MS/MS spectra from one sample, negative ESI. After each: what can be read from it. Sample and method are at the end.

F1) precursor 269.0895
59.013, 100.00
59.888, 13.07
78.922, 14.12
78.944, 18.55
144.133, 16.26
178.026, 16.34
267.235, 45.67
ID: No formula scored well. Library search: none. The spectrum may be mixed. Observed at 9.8 min. Collision energy 24.

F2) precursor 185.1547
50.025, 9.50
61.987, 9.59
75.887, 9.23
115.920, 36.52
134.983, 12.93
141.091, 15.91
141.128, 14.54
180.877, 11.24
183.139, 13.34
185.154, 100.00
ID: Tentative composition C11H21O2-. The spectrum may be mixed. Observed at 9.2 min. Collision energy 24.

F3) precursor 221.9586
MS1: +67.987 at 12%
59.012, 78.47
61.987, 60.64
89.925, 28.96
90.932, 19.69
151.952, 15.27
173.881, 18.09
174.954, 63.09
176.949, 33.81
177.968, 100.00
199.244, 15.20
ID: Reads as inorganic or metal-containing ion. (p = 0.80). Observed at 10.0 min. Collision energy 24.

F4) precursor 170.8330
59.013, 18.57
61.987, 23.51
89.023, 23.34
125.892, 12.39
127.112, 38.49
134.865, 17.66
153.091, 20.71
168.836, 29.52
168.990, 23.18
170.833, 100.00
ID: No formula scored well. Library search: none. The spectrum may be mixed. Observed at 9.7 min. Collision energy 24.

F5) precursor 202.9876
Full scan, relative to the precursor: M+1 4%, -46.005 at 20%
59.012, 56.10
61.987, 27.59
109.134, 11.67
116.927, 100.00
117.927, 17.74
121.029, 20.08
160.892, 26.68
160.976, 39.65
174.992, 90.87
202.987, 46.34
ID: Losses from the precursor: CO to 174.992, C2H2O to 160.976. No formula scored well. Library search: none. Observed at 10.0 min. Collision energy 24.

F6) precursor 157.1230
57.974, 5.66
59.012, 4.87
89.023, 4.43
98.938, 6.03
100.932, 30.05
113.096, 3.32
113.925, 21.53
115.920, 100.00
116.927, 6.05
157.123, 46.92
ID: Tentative composition C9H17O2-. Much of the strong signal is not assigned to this ion. The spectrum may be mixed. Observed at 9.8 min. Collision energy 24.

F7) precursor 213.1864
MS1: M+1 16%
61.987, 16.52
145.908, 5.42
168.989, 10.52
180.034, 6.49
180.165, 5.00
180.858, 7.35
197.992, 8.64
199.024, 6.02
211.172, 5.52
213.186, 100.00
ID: Tentative composition C13H25O2-. This scan alone may not settle the call. Observed at 9.9 min. Collision energy 24.

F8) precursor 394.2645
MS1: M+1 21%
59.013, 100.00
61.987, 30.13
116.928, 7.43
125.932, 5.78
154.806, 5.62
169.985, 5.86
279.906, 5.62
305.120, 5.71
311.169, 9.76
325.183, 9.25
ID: Tentative formulas, best first: C19H40NO5S- (49% of fragment height). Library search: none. Observed at 9.2 min. Collision energy 24.

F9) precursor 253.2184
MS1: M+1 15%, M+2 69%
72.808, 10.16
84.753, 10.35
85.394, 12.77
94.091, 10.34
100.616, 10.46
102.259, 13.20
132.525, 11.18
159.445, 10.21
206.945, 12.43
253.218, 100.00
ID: Tentative composition C16H29O2-. This scan alone may not settle the call. Much of the strong signal is not assigned to this ion. Observed at 9.2 min. Collision energy 24.

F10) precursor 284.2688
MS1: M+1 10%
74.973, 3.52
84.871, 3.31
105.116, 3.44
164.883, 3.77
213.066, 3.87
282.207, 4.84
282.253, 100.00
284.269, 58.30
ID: Tentative composition C18H35O2-. What was isolated is the M+1 isotope of that ion. Observed at 9.3 min. Collision energy 24.

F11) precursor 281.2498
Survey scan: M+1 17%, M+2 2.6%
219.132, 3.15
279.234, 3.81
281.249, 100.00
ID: Composition C18H33O2-; not identified further. This scan alone may not settle the call. Observed at 9.8 min. Collision energy 24.

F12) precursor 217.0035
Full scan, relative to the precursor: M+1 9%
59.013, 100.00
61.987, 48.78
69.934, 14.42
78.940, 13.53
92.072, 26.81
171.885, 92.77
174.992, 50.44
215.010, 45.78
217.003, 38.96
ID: Losses from the precursor: C2H2O to 174.992. No formula scored well. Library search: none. Observed at 9.2 min. Collision energy 24.

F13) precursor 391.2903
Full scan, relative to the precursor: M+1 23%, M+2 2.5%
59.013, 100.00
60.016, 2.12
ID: Tentative composition C21H41O6-. What was isolated is the M+2 isotope of that ion. (p = 0.50). Observed at 9.4 min. Collision energy 24.

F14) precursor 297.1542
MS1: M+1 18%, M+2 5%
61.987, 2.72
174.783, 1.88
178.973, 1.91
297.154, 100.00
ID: Composition C16H25O3S-; not identified further. This scan alone may not settle the call. Observed at 10.0 min. Collision energy 24.

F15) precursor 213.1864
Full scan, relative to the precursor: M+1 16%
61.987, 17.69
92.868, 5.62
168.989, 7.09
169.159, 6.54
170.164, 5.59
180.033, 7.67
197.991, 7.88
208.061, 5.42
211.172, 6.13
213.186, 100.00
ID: Tentative composition C13H25O2-. This scan alone may not settle the call. Observed at 9.5 min. Collision energy 24.

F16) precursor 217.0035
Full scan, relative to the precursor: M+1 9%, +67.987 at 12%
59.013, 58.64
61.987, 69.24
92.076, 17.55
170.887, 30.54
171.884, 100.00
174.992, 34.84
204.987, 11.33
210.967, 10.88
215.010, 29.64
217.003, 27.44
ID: Losses from the precursor: C2H2O to 174.992. No formula scored well. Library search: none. Observed at 10.1 min. Collision energy 24.

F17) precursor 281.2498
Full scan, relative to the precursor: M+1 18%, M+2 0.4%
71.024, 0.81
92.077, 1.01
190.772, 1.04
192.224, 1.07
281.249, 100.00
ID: Composition C18H33O2-; not identified further. May be an in-source fragment. Observed at 9.4 min. Collision energy 24.

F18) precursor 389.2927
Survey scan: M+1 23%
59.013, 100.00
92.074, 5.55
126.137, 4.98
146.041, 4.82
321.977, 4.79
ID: Tentative composition C21H41O6-. This scan alone may not settle the call. (p = 0.80). Observed at 9.2 min. Collision energy 24.
Peak assignments: m/z 59.013 C2H3O2-

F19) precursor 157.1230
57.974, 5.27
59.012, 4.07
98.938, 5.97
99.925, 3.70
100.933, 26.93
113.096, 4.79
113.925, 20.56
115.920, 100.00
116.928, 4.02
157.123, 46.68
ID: Tentative composition C9H17O2-. Much of the strong signal is not assigned to this ion. The spectrum may be mixed. Observed at 9.2 min. Collision energy 24.

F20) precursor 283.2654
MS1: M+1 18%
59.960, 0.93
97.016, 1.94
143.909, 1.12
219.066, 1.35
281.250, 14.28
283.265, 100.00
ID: C18H35O2-; most likely C18H36O2 as [M-H]-. No structure assigned. Observed at 9.8 min. Collision energy 24.

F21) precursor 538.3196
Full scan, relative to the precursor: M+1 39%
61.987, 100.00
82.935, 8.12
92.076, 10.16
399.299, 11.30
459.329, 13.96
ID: Tentative formulas, best first: C25H49NO9P- (88% of fragment height). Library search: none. Observed at 9.9 min. Collision energy 24.

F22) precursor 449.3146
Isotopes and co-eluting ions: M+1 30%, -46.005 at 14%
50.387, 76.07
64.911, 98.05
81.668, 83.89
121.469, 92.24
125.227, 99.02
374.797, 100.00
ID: Tentative composition C23H45O8-. Another ion of the same compound would help confirm this. Much of the strong signal is not assigned to this ion. Observed at 9.2 min. Collision energy 24.

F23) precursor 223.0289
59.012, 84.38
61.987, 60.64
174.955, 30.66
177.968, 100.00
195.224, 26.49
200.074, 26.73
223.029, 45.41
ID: Reads as inorganic or metal-containing ion. (p = 0.80). Observed at 9.2 min. Collision energy 24.

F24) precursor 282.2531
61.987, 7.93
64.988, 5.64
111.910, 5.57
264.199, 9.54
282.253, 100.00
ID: Tentative composition C18H33O2-. What was isolated is the M+1 isotope of that ion. Observed at 9.3 min. Collision energy 24.

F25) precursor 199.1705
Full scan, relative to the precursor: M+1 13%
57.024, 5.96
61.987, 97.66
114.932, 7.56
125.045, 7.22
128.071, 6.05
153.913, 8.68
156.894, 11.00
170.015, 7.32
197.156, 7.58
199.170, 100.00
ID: Reads as inorganic or metal-containing ion. (p = 0.80). Observed at 9.8 min. Collision energy 24.

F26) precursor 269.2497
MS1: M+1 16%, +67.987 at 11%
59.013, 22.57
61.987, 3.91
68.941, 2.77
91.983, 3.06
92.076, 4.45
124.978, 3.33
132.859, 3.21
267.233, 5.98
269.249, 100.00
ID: Composition C17H33O2-; not identified further. Observed at 9.6 min. Collision energy 24.

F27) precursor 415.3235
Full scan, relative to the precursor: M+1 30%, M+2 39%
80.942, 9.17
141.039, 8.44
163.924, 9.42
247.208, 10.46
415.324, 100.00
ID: Tentative composition C27H43O3-. Observed at 10.1 min. Collision energy 24.

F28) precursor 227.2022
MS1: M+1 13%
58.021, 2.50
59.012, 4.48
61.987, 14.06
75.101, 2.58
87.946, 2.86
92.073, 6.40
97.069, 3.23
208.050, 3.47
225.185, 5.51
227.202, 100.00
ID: Tentative composition C14H27O2-. This scan alone may not settle the call. Observed at 10.1 min. Collision energy 24.

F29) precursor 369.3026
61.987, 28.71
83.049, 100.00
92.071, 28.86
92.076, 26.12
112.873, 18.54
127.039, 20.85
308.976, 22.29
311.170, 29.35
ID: Composition C22H41O4-; not identified further. Much of the strong signal is not assigned to this ion. The spectrum may be mixed. Observed at 9.8 min. Collision energy 24.

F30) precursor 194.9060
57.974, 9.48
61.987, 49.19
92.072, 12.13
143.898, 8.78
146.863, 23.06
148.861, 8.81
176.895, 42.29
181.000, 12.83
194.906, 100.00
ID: Reads as inorganic or metal-containing ion. (p = 0.80). Observed at 9.4 min. Collision energy 24.

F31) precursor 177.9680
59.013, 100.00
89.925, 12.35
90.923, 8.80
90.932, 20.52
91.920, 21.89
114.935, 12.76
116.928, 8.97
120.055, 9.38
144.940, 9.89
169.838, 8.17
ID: Reads as inorganic or metal-containing ion. (p = 0.80). Observed at 9.5 min. Collision energy 24.

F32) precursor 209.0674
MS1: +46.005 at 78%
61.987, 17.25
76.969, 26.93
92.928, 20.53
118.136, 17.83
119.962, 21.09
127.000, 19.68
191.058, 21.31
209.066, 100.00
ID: Reads as inorganic or metal-containing ion. This scan alone may not settle the call. (p = 0.78). Observed at 9.2 min. Collision energy 24.

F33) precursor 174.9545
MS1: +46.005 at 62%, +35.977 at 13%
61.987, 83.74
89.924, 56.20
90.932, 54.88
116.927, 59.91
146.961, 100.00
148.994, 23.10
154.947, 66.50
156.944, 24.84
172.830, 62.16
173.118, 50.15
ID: Reads as inorganic or metal-containing ion. (p = 0.80). Observed at 9.9 min. Collision energy 24.

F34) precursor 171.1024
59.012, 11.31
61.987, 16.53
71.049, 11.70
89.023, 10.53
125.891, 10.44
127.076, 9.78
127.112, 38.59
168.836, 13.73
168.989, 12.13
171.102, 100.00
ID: Tentative composition C9H15O3-. This scan alone may not settle the call. The spectrum may be mixed. Observed at 9.2 min. Collision energy 24.

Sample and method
Organism: Homo sapiens
Acquired on: Thermo Q Exactive Orbitrap
Preparation in this study: Cells extracted with cold methanol (2e6 cells/mL), 30 min at -20C, clarified by centrifugation. Reversed-phase UPLC HSS T3, Q Exactive Orbitrap, top10 DDA, positive and negative modes; LipidSearch.
Study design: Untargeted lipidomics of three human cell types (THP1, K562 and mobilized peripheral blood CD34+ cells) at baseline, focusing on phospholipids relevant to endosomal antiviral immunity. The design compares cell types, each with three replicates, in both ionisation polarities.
Genotype: IFITM3 overexpression
Strain: K562
Material: cultured cells
Sample: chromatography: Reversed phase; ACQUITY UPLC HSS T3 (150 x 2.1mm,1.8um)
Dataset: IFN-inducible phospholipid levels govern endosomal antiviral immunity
